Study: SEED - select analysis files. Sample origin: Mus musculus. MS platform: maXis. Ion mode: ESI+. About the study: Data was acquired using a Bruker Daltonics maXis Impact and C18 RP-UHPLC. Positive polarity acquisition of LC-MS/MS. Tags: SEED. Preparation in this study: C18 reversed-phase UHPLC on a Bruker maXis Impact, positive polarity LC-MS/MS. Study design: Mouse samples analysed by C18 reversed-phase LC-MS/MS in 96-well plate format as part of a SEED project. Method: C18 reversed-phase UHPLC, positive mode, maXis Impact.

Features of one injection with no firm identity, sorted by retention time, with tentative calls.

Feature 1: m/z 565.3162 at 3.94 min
86.098:802[C5H12N+] 110.072:395 120.081:999 129.102:420 136.076:332 147.114:356[C6H15N2O2+] 156.078:475 173.129:438[C8H17N2O2+] 201.123:365[C9H17N2O3+] 253.131:458[C13H19NO4+•]
Interpretation: Best ion formula, uncertain: C26H49N2O9S+. This spectrum alone may not be enough to confirm it.

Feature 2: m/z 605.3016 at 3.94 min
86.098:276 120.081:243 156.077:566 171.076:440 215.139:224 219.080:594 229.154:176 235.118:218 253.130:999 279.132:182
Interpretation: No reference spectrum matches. Formula: undetermined. Low-mass fragments fit 171.076 C7H11N2O3+, 156.077 C6H10N3O2+.

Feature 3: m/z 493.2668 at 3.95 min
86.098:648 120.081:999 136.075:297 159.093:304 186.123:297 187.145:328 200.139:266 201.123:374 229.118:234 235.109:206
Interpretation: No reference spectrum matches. Formula: undetermined.

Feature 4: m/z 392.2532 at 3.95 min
86.098:999 120.082:373 130.066:380[C9H8N+] 132.081:108[C9H10N+] 136.075:116 159.092:526[C10H11N2+] 166.088:109 188.071:119[C11H10NO2+] 199.181:298[C11H23N2O+] 245.091:108
Interpretation: Ion C21H34N3O4+, likely [M+H]+ of C21H33N3O4; structure open.
Candidates for C21H33N3O4 [M+H]+, with the chance of each: Leu-Leu-Phe, CC(C)CC(N)C(=O)NC(CC(C)C)C(=O)NC(Cc1ccccc1)C(=O)O (0.08); Ile-Leu-Phe, CCC(C)C(N)C(=O)NC(CC(C)C)C(=O)NC(Cc1ccccc1)C(=O)O (0.04); Leu-Ile-Phe, CCC(C)C(NC(=O)C(N)CC(C)C)C(=O)NC(Cc1ccccc1)C(=O)O (0.03); none of these (0.85)

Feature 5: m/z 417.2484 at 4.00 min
86.098:356 110.073:170 127.087:557[C6H11N2O+] 130.065:186[C9H8N+] 132.081:242[C9H10N+] 159.092:999[C10H11N2+] 170.061:182[C11H8NO+] 187.088:229[C11H11N2O+] 258.159:212 301.153:325
Interpretation: [M+H]+ of C22H32N4O4; a weak lead is CC(C)CC(NC(=O)C(N)C(C)C)C(=O)NC(Cc1c[nH]c2ccccc12)C(=O)O or something close to it. Likely class: Polypeptides.
Candidates for C22H32N4O4 [M+H]+, with the chance of each: CC(C)CC(NC(=O)C(N)C(C)C)C(=O)NC(Cc1c[nH]c2ccccc12)C(=O)O (0.13); CCC(C)C(NC(=O)C(N)C(C)C)C(=O)NC(Cc1c[nH]c2ccccc12)C(=O)O (0.05); none of these (0.82)

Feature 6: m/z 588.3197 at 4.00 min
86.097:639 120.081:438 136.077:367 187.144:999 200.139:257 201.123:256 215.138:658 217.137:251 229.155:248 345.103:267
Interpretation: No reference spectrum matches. Formula: undetermined.

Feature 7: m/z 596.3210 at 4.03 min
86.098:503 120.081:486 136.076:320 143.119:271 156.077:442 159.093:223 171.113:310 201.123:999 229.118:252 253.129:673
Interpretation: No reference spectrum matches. Formula: undetermined. Low-mass fragments fit 171.113 C8H15N2O2+, 156.077 C6H10N3O2+, 143.119 C7H15N2O+.

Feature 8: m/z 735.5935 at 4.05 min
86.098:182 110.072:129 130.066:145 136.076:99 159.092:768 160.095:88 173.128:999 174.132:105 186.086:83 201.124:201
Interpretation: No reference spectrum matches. Formula: undetermined. Low-mass fragments fit 159.092 C10H11N2+, 130.066 C9H8N+.

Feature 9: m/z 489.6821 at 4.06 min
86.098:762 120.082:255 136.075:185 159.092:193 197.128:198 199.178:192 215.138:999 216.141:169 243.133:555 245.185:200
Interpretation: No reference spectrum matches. Formula: undetermined. Low-mass fragments fit 159.092 C10H11N2+.

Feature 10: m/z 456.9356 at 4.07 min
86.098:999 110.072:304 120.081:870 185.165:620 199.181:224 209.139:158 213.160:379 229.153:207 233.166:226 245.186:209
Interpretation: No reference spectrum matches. Formula: undetermined.

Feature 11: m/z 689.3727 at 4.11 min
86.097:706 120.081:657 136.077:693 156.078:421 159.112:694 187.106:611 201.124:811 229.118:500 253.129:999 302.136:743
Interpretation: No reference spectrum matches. Formula: undetermined. Low-mass fragments fit 86.097 C5H12N+.

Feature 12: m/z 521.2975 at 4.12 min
86.098:999 120.081:907 136.076:240 147.112:156 159.094:203 166.087:200[C9H12NO2+] 197.130:169[C10H17N2O2+] 215.140:817[C10H19N2O3+] 243.134:573[C11H19N2O4+] 279.172:151[C15H23N2O3+]
Interpretation: Ion C26H41N4O7+, likely [M+H]+ of C26H40N4O7; structure open.

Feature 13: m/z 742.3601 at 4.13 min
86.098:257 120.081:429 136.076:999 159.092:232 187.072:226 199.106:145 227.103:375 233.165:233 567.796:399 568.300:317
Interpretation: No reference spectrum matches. Formula: undetermined. Low-mass fragments fit 159.092 C10H11N2+.

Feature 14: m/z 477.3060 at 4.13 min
86.098:391 120.081:999 136.076:393 159.090:144 173.128:357[C8H17N2O2+] 185.165:218[C10H21N2O+] 217.136:181 219.148:347 247.145:225[C14H19N2O2+] 279.170:216[C15H23N2O3+]
Interpretation: Best ion formula, uncertain: C25H41N4O5+. A better scan would help confirm this.

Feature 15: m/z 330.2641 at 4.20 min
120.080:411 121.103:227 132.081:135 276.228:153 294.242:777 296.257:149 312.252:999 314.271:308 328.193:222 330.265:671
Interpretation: The ion is C18H36NO4+.

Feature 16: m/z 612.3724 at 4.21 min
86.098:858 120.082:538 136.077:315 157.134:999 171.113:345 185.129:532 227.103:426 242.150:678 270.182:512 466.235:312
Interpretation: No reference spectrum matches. Formula: undetermined. Low-mass fragments fit 171.113 C8H15N2O2+, 157.134 C8H17N2O+.

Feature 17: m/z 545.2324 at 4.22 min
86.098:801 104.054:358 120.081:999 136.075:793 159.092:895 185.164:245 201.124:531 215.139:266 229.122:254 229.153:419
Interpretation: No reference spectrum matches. Formula: undetermined. Low-mass fragments fit 159.092 C10H11N2+.

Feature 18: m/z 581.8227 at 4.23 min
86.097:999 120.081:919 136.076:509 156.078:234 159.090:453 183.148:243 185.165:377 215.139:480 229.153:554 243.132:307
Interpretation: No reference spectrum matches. Formula: undetermined.

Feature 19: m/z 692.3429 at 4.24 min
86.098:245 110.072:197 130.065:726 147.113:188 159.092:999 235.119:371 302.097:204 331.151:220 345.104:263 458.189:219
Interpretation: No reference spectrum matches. Formula: undetermined. Low-mass fragments fit 159.092 C10H11N2+, 147.113 C6H15N2O2+, 130.065 C9H8N+, 110.072 C5H8N3+.

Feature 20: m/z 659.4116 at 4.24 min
120.081:699 187.108:409[C8H15N2O3+] 187.144:586[C9H19N2O2+] 215.139:453[C10H19N2O3+] 249.123:598[C11H15N5O2+•] 261.159:998 277.117:999[C12H15N5O3+•] 360.154:439[C16H20N6O4+•] 360.230:600[C20H30N3O3+] 378.166:611[C18H24N3O6+]
Interpretation: Ion C34H55N6O7+, likely [M+H]+ of C34H54N6O7; structure open. Likely class: Polypeptides. A better scan would help confirm this.

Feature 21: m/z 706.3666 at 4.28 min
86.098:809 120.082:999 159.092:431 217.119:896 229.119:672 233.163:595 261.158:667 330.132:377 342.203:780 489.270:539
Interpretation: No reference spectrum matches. Formula: undetermined. Low-mass fragments fit 159.092 C10H11N2+.

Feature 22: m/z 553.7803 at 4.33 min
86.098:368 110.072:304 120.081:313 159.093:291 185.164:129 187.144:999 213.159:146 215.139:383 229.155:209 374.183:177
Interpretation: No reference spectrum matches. Formula: undetermined.

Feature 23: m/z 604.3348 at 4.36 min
86.098:506 120.081:999 159.091:359 186.124:738[C8H16N3O2+] 201.122:370 214.118:745 228.135:344[C10H18N3O3+] 229.119:682[C10H17N2O4+] 229.153:949 263.139:461[C14H19N2O3+]
Interpretation: Best ion formula, uncertain: C30H46N5O8+.

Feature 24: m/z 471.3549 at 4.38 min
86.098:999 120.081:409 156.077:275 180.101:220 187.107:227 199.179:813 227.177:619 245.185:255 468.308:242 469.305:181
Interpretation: Best ion formula, uncertain: C24H47N4O5+. A better scan would help confirm this.

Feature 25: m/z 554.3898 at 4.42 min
86.098:612 110.072:293[C5H8N3+] 120.081:801 136.075:305 199.180:309[C11H23N2O+] 213.160:292[C11H21N2O2+] 215.139:999[C10H19N2O3+] 227.176:314[C12H23N2O2+] 229.153:366 233.165:428[C14H21N2O+]
Interpretation: Best ion formula, uncertain: C28H52N5O6+. This spectrum alone may not be enough to confirm it.

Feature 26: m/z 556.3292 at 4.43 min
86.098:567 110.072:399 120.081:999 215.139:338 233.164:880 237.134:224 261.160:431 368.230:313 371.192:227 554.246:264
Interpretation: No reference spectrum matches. Formula: undetermined. Low-mass fragments fit 110.072 C5H8N3+.

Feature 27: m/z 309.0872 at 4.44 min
205.075:70 206.082:180 207.089:63 235.086:67[C15H11N2O+ (C2H2O3 lost)] 263.081:999[C16H11N2O2+ (CH2O2 lost)] 264.085:151 281.092:93[C16H13N2O3+ (CO lost)] 309.084:59[C17H13N2O4+ precursor]
Interpretation: Likely Flazin, O=C(O)c1cc2c([nH]c3ccccc32)c(-c2ccc(CO)o2)n1 (C17H12N2O4, [M+H]+). Likely class: Harmala alkaloids.
Candidates for C17H12N2O4 [M+H]+, with the chance of each: Flazin, O=C(O)c1cc2c([nH]c3ccccc32)c(-c2ccc(CO)o2)n1 (0.81); none of these (0.19)

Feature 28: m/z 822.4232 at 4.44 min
201.124:295[C9H17N2O3+] 229.118:338[C10H17N2O4+] 261.159:205 344.145:999 345.149:170 429.236:188[C19H33N4O7+] 457.230:576 491.216:145 604.299:366 717.381:148
Interpretation: Ion C38H60N7O13+, likely [M+H]+ of C38H59N7O13; structure open.

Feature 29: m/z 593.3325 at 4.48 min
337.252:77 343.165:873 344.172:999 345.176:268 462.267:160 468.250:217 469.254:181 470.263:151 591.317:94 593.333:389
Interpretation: Ion C33H45N4O6+, likely [M+H]+ of C33H44N4O6; structure open.

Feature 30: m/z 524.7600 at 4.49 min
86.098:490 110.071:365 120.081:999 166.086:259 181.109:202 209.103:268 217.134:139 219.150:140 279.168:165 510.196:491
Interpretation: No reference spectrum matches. Formula: undetermined. Low-mass fragments fit 110.071 C5H8N3+.

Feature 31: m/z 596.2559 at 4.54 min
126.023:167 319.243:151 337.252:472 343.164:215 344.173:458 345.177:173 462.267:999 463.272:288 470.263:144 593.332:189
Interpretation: The ion is C26H46NO10S2+.

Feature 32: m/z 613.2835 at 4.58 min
86.099:127 120.081:161 148.003:111 337.251:299 462.267:999 463.270:313 480.278:374 498.292:124[C23H48NO6S2+] 502.264:132 520.270:140[C25H44O9S+•]
Interpretation: Best ion formula, uncertain: C26H49N2O10S2+.
Candidates for C26H45NO10S2 [M+NH4]+, with the chance of each: 3-Sulfocholyltaurine, CC(CCC(=O)NCCS(=O)(=O)O)C1CCC2C3C(O)CC4CC(OS(=O)(=O)O)CCC4(C)C3CC(O)C12C (0.42); CC(CCC(=O)NCCS(=O)(=O)O)C1CCC2C3C(OS(=O)(=O)O)CC4CC(O)CCC4(C)C3CC(O)C12C (0.06); none of these (0.52)

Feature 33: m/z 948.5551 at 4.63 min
86.098:114 120.081:84 147.113:140[C6H15N2O2+] 233.163:154 243.134:75[C11H19N2O4+] 260.197:196[C12H26N3O3+] 261.159:202[C13H19N5O+•] 359.265:96[C17H35N4O4+] 631.339:87 948.557:999[C49H74N9O10+ precursor]
Interpretation: Best ion formula, uncertain: C49H74N9O10+.

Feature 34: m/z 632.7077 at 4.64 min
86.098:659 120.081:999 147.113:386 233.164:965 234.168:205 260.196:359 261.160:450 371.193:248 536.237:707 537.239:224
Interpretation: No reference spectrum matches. Formula: undetermined. Low-mass fragments fit 147.113 C6H15N2O2+.
